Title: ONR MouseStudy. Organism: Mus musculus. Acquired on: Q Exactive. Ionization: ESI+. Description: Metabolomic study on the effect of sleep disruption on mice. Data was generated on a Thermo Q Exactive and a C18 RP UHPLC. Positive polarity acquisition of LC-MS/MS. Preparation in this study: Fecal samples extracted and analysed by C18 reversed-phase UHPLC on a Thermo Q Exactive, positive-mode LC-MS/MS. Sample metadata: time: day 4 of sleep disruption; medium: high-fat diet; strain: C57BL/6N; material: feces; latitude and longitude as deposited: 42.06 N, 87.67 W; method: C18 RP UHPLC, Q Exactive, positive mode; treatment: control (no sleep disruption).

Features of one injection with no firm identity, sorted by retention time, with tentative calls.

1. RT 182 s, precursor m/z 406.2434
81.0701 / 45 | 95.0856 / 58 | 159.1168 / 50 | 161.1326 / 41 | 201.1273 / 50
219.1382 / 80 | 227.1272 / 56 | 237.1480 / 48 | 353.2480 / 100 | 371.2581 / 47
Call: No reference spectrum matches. No formula scored well. By mass alone: 161.1326 C12H17+, 159.1168 C12H15+, 95.0856 C7H11+, 81.0701 C6H9+.

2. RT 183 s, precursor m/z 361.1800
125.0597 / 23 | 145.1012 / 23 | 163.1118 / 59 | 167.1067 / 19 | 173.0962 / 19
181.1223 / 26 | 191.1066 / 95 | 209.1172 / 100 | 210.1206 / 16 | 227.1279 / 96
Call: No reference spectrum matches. No formula scored well. By mass alone: 145.1012 C11H13+.

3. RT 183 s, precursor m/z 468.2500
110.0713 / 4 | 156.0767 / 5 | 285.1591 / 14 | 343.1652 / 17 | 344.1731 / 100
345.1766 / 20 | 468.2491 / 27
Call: Tentative composition C26H34N3O5+. This spectrum alone may not be enough to confirm it. Estimated probability 0.57.
Fragment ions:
110.0713: C5H8N3+
156.0767: C6H10N3O2+
285.1591: C17H21N2O2+ loss of C9H13NO3
343.1652: C19H23N2O4+ loss of C7H11NO
344.1731: C19H24N2O4+•
468.2491: precursor

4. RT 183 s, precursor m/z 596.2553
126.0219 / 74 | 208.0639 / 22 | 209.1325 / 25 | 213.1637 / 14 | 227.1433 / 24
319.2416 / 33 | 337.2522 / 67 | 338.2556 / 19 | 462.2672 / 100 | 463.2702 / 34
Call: Tentatively 3-Sulfocholyltaurine, CC(CCC(=O)NCCS(=O)(=O)O)C1CCC2C3C(O)CC4CC(OS(=O)(=O)O)CCC4(C)C3CC(O)C12C or a related isomer (C26H45NO10S2, [M+H]+). Estimated probability 0.52.
Ranked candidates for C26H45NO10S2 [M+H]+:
3-Sulfocholyltaurine, CC(CCC(=O)NCCS(=O)(=O)O)C1CCC2C3C(O)CC4CC(OS(=O)(=O)O)CCC4(C)C3CC(O)C12C (0.40)
CC(CCC(=O)NCCS(=O)(=O)O)C1CCC2C3C(OS(=O)(=O)O)CC4CC(O)CCC4(C)C3CC(O)C12C (0.13)
CC(CCC(=O)NCCS(=O)(=O)O)C1CCC2C3C(OS(=O)(=O)O)C(O)C4CC(O)CCC4(C)C3CCC12C (0.06)
something else (0.41)
Fragment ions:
126.0219: C2H8NO3S+
208.0639: C7H14NO4S+
209.1325: C16H17+
213.1637: C16H21+
227.1433: C16H19O+
319.2416: C24H31+
337.2522: C24H33O+
462.2672: C22H40NO9+ loss of C4H6OS2

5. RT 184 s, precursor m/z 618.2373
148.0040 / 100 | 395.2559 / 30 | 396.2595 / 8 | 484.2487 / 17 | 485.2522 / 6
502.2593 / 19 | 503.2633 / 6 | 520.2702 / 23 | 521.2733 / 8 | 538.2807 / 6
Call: Tentatively 3-Sulfocholyltaurine, CC(CCC(=O)NCCS(=O)(=O)O)C1CCC2C3C(O)CC4CC(OS(=O)(=O)O)CCC4(C)C3CC(O)C12C or a related isomer (C26H45NO10S2, [M+Na]+). Estimated probability 0.52.
Ranked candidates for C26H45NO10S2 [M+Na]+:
3-Sulfocholyltaurine, CC(CCC(=O)NCCS(=O)(=O)O)C1CCC2C3C(O)CC4CC(OS(=O)(=O)O)CCC4(C)C3CC(O)C12C (0.14)
CC(CCC(=O)NCCS(=O)(=O)O)C1CCC2C3C(OS(=O)(=O)O)CC4CC(O)CCC4(C)C3CC(O)C12C (0.09)
CC(CCC(=O)NCCS(=O)(=O)O)C1CCC2C3C(OS(=O)(=O)O)C(O)C4CC(O)CCC4(C)C3CCC12C (0.07)
something else (0.70)
Fragment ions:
520.2702: C26H43NNaO6S+ loss of H2O4S
538.2807: C26H45NNaO7S+ loss of SO3

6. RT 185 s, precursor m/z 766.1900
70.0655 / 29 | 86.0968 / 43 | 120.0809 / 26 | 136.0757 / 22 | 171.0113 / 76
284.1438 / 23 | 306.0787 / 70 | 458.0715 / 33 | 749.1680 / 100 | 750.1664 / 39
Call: Likely Acid Blue 9, CCN(Cc1cccc(S(=O)(=O)O)c1)c1ccc(C(=C2C=CC(=[N+](CC)Cc3cccc(S(=O)(=O)[O-])c3)C=C2)c2ccccc2S(=O)(=O)O)cc1 (C37H36N2O9S3, [M+NH4]+). Estimated probability 0.74.
Ranked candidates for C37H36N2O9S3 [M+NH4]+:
Acid Blue 9, CCN(Cc1cccc(S(=O)(=O)O)c1)c1ccc(C(=C2C=CC(=[N+](CC)Cc3cccc(S(=O)(=O)[O-])c3)C=C2)c2ccccc2S(=O)(=O)O)cc1 (0.74)
CCN(Cc1ccccc1S(=O)(=O)O)c1ccc(C(=C2C=CC(=[N+](CC)Cc3ccccc3S(=O)(=O)O)C=C2)c2ccccc2S(=O)(=O)[O-])cc1 (0.03)
C.I. Acid Green 5, CCN(Cc1cccc(S(=O)(=O)O)c1)c1ccc(C(=C2C=CC(=[N+](CC)Cc3cccc(S(=O)(=O)[O-])c3)C=C2)c2ccc(S(=O)(=O)O)cc2)cc1 (0.03)
something else (0.20)
Fragment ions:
70.0655: C4H8N+
86.0968: C5H12N+
120.0809: C8H10N+
136.0757: C8H10NO+
171.0113: C7H7O3S+
749.1680: C37H37N2O9S3+ loss of NH3

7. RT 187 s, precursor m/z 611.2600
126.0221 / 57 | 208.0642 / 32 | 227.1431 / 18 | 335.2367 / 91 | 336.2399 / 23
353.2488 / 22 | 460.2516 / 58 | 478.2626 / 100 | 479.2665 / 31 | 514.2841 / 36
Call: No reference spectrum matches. No formula scored well.

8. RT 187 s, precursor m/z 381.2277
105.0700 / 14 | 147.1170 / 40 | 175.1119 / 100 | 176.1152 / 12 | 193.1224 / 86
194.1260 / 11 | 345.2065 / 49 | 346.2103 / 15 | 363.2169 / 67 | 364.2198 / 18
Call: Likely formula C21H32O6 ([M+H]+, ion C21H33O6+). Estimated probability 0.75.
Fragment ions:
105.0700: C8H9+
147.1170: C11H15+
175.1119: C12H15O+
193.1224: C12H17O2+ loss of C9H16O4
345.2065: C21H29O4+ loss of 2 H2O
363.2169: C21H31O5+ loss of H2O

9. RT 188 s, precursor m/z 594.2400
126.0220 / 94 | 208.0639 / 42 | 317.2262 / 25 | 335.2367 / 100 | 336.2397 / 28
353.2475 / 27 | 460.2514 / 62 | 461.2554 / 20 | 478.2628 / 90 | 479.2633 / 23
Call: Likely formula C26H43NO10S2 ([M+H]+, ion C26H44NO10S2+). Estimated probability 0.75.
Fragment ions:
126.0220: C2H8NO3S+
208.0639: C7H14NO4S+
317.2262: C24H29+
335.2367: C24H31O+
353.2475: C24H33O2+
460.2514: C22H38NO9+ loss of C4H6OS2

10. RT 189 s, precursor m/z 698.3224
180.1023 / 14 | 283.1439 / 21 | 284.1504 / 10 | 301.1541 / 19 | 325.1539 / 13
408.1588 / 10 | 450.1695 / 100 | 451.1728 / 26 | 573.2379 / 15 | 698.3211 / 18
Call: Likely formula C35H47N5O8S ([M+H]+, ion C35H48N5O8S+). Estimated probability 0.85.
Fragment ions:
180.1023: C10H14NO2+
408.1588: C19H26N3O5S+
450.1695: C21H28N3O6S+
573.2379: C28H37N4O7S+ loss of C7H11NO
698.3211: precursor

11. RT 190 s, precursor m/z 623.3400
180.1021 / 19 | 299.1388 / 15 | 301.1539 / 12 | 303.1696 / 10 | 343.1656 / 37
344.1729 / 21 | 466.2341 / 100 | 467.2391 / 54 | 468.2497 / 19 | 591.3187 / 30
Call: Tentative composition C34H47N4O7+. Estimated probability 0.66.
Fragment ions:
180.1021: C10H14NO2+
299.1388: C17H19N2O3+
301.1539: C17H21N2O3+
303.1696: C17H23N2O3+
343.1656: C19H23N2O4+
466.2341: C26H32N3O5+ loss of C8H15NO2
467.2391: C26H33N3O5+•
468.2497: C26H34N3O5+ loss of C8H13NO2
591.3187: C33H43N4O6+ loss of CH4O

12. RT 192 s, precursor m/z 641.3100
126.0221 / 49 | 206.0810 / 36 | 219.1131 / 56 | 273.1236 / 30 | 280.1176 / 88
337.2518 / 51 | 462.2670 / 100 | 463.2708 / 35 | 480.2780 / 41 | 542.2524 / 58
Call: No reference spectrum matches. No formula scored well.

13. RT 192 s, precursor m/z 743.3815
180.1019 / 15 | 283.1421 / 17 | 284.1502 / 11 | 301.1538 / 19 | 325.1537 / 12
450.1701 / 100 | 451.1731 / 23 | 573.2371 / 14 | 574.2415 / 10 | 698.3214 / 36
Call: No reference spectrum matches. No formula scored well. Precursor loses C2H7N to 698.3214.

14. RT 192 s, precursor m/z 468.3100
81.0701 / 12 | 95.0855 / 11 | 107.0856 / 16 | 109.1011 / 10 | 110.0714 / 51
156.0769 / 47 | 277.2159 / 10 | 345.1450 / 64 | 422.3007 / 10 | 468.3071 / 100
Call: Tentative composition C24H42N3O6+. A better scan would help confirm this. Estimated probability 0.68.
Fragment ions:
81.0701: C6H9+
95.0855: C7H11+
107.0856: C8H11+
109.1011: C8H13+
110.0714: C5H8N3+
156.0769: C6H10N3O2+
277.2159: C18H29O2+ loss of C6H13N3O4
422.3007: C23H40N3O4+ loss of CH2O2
468.3071: precursor

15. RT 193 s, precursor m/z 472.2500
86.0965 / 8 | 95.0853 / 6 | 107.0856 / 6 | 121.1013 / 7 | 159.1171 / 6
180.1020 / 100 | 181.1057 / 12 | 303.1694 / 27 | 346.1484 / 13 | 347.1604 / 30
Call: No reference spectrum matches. No formula scored well. By mass alone: 159.1171 C12H15+, 121.1013 C9H13+, 107.0856 C8H11+, 95.0853 C7H11+, 86.0965 C5H12N+.

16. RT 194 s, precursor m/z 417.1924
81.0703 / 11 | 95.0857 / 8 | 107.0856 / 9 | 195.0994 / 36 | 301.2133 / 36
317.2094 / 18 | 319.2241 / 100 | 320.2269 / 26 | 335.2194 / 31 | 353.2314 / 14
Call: Tentative composition C18H34NaO7S+. Estimated probability 0.66.
Ranked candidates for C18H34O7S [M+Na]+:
8-(3-octyloxiran-2-yl)-8-sulfooctaneperoxoic acid, CCCCCCCCC1OC1C(CCCCCCC(=O)OO)S(=O)(=O)O (0.08)
9-(3-heptyloxiran-2-yl)-9-sulfononaneperoxoic acid, CCCCCCCC1OC1C(CCCCCCCC(=O)OO)S(=O)(=O)O (0.07)
10-hydroxy-11-(3-pentyloxiran-2-yl)-9-sulfoundecanoic acid, CCCCCC1OC1CC(O)C(CCCCCCCC(=O)O)S(=O)(=O)O (0.06)
something else (0.79)
Fragment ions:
81.0703: C6H9+
95.0857: C7H11+
107.0856: C8H11+
195.0994: C9H16NaO3+
319.2241: C18H32NaO3+ loss of H2O4S
335.2194: C18H32NaO4+ loss of H2O3S
353.2314: C18H34NaO5+ loss of O2S

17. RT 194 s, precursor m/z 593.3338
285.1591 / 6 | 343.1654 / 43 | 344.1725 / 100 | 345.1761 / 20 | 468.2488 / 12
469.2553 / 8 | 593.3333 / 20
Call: Likely formula C33H44N4O6 ([M+H]+, ion C33H45N4O6+). Estimated probability 0.74.
Ranked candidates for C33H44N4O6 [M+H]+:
CCC1=C(C)C(Cc2[nH]c(C=C3N=C(CC4NC(=O)C(C)C4CC)C(C)=C3CCC(=O)O)c(CCC(=O)O)c2C)NC1=O (in silico) (0.16)
something else (0.84)
Fragment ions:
285.1591: C17H21N2O2+
343.1654: C19H23N2O4+
344.1725: C19H24N2O4+•
468.2488: C26H34N3O5+ loss of C7H11NO
593.3333: precursor

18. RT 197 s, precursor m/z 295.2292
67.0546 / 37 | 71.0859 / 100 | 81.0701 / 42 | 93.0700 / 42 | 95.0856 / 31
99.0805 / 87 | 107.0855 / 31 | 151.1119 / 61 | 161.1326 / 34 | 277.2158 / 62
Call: Tentative composition C18H31O3+. Estimated probability 0.80.
Fragment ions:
67.0546: C5H7+
71.0859: C5H11+
81.0701: C6H9+
93.0700: C7H9+
95.0856: C7H11+
99.0805: C6H11O+ loss of C12H20O2
107.0855: C8H11+ loss of C10H20O3
151.1119: C10H15O+ loss of C8H16O2
161.1326: C12H17+ loss of C6H14O3
277.2158: C18H29O2+ loss of H2O

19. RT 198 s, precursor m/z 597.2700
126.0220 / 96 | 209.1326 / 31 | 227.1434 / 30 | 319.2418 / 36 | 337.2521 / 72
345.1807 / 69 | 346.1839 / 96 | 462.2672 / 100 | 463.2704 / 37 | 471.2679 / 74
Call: Tentative composition C34H37N4O6+. This spectrum alone may not be enough to confirm it. Estimated probability 0.58.
Fragment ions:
209.1326: C16H17+
227.1434: C16H19O+
319.2418: C24H31+
345.1807: C19H25N2O4+
346.1839: C14H26N4O6+•
471.2679: C33H33N3+•

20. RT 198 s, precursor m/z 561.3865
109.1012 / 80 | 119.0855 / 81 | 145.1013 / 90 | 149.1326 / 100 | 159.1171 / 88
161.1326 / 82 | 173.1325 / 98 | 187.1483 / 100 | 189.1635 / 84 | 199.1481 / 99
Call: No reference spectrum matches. No formula scored well. By mass alone: 173.1325 C13H17+, 161.1326 C12H17+, 159.1171 C12H15+, 149.1326 C11H17+, 145.1013 C11H13+, 119.0855 C9H11+, 109.1012 C8H13+.

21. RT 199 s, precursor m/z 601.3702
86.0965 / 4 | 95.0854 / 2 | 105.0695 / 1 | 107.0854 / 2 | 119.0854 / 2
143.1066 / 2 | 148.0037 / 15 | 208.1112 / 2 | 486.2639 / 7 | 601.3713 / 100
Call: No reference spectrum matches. No formula scored well. By mass alone: 119.0854 C9H11+, 107.0854 C8H11+, 105.0695 C8H9+, 95.0854 C7H11+, 86.0965 C5H12N+. Often a marker: 86.0965 (leucine or isoleucine immonium); isomers are possible.

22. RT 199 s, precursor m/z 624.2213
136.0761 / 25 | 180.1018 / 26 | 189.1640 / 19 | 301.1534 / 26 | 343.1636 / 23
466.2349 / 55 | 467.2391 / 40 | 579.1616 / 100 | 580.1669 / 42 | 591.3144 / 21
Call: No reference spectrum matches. No formula scored well. Precursor loses C2H7N to 579.1616. By mass alone: 136.0761 C8H10NO+. Often a marker: 136.0761 (tyrosine immonium); isomers are possible.

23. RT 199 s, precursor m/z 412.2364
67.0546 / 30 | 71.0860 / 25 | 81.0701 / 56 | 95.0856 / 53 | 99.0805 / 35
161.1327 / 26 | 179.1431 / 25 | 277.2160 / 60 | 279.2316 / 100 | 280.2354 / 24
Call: Likely formula C18H34O7S ([M+NH4]+, ion C18H38NO7S+). Estimated probability 0.84.
Fragment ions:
67.0546: C5H7+
71.0860: C5H11+
81.0701: C6H9+
95.0856: C7H11+
99.0805: C6H11O+
161.1327: C12H17+
179.1431: C12H19O+

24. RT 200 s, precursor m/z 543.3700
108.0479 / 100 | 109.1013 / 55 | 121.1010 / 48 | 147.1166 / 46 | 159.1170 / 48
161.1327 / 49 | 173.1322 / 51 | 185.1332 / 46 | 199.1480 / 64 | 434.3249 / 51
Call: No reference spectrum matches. No formula scored well. By mass alone: 173.1322 C13H17+, 161.1327 C12H17+, 159.1170 C12H15+, 147.1166 C11H15+, 121.1010 C9H13+, 109.1013 C8H13+.

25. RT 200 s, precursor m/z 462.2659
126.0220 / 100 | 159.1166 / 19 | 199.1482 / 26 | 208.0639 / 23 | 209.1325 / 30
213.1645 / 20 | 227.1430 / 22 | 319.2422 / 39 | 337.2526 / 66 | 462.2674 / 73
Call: Tentative composition C26H40NO4S+. Estimated probability 0.64.
Fragment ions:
126.0220: C2H8NO3S+
159.1166: C12H15+
199.1482: C15H19+
208.0639: C7H14NO4S+
209.1325: C16H17+
213.1645: C16H21+
227.1430: C16H19O+
319.2422: C24H31+ loss of C2H9NO4S
337.2526: C24H33O+ loss of C2H7NO3S
462.2674: precursor

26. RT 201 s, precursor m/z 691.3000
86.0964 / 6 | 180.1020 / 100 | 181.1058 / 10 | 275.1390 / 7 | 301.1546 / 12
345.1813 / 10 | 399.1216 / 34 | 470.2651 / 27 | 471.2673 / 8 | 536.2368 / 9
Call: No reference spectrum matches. No formula scored well. By mass alone: 86.0964 C5H12N+.

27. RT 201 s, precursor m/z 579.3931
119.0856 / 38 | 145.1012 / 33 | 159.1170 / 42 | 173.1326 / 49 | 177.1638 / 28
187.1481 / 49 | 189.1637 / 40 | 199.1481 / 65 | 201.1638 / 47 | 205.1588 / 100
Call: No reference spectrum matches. No formula scored well. By mass alone: 173.1326 C13H17+, 159.1170 C12H15+, 145.1012 C11H13+, 119.0856 C9H11+.

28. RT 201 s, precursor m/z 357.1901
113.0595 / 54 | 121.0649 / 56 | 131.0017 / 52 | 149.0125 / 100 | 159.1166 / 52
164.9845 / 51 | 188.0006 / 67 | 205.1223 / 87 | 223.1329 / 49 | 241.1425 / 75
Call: Tentative composition C18H29O7+. Estimated probability 0.53.
Fragment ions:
113.0595: C6H9O2+
121.0649: C8H9O+
159.1166: C12H15+ loss of C6H14O7
205.1223: C13H17O2+ loss of C5H12O5
223.1329: C13H19O3+ loss of C5H10O4
241.1425: C13H21O4+ loss of C5H8O3

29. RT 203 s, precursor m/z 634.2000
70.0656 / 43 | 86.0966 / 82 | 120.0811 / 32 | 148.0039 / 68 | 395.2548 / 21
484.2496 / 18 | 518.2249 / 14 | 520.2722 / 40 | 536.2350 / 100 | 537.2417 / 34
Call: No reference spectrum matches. No formula scored well. By mass alone: 120.0811 C8H10N+, 86.0966 C5H12N+, 70.0656 C4H8N+. Often a marker: 120.0811 (phenylalanine immonium), 86.0966 (leucine or isoleucine immonium), 70.0656 (proline immonium); isomers are possible.

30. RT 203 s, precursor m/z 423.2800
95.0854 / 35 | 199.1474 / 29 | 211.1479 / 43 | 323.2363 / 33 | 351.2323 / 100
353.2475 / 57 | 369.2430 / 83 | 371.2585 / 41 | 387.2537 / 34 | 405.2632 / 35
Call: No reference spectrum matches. No formula scored well. By mass alone: 95.0854 C7H11+.
